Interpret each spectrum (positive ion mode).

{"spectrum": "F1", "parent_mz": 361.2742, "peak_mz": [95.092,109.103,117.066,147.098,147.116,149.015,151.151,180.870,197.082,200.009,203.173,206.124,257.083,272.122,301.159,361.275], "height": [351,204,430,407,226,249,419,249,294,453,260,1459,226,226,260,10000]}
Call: Best ion formula, uncertain: C23H37O3+. This ion alone may not settle the call. RT = 6.7 min

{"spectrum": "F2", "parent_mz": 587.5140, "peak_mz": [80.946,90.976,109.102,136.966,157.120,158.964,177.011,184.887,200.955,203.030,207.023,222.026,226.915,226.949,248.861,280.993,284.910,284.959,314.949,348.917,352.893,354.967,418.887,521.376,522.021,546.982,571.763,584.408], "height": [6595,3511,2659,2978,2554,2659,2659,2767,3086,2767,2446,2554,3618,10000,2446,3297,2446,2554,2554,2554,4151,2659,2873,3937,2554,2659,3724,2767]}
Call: Best ion formula, uncertain: C35H68N2NaO3+. This ion alone may not settle the call. RT = 9.7 min

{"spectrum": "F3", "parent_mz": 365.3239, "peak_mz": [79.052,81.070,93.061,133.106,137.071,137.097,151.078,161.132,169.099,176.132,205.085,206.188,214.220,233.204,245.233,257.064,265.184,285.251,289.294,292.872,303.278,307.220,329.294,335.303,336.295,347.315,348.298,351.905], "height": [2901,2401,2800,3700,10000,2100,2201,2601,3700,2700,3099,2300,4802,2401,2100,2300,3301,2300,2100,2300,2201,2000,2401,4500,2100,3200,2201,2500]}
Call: Precursor loses NH3 to 348.298. Low-mass fragments fit 137.097 C9H13O+, 81.070 C6H9+. Formula: undetermined. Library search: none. RT = 7.3 min

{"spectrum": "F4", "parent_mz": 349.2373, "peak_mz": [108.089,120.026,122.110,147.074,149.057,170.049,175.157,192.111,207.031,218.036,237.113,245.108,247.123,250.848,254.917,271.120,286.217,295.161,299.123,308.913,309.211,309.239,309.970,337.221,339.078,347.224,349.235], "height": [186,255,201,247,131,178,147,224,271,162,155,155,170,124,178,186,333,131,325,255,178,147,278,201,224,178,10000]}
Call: Best ion formula, uncertain: C21H33O4+. A better scan would help confirm this. RT = 5.9 min

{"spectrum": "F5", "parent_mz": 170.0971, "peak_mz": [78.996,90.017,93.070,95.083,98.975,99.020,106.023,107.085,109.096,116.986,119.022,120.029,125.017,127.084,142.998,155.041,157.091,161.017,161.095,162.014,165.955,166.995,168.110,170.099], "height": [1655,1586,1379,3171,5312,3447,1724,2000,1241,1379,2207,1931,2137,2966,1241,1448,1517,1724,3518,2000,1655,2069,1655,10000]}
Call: Formula: undetermined. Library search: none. RT = 4.9 min

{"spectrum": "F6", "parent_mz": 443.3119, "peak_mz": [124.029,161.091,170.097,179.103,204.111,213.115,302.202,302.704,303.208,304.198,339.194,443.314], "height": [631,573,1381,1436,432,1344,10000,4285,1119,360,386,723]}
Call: Low-mass fragments fit 170.097 C12H12N+, 161.091 C6H13N2O3+. Formula: undetermined. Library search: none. RT = 4.9 min

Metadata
Organism or sample type: Homo sapiens
Instrument: impact
Extract: ethanol-water (9:1)
Time: day 0
Material: feces
Method: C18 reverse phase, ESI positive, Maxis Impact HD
Clinical group: healthy
Project: Malawi Legume Study
Keywords: Stool, metabolomics
Accession: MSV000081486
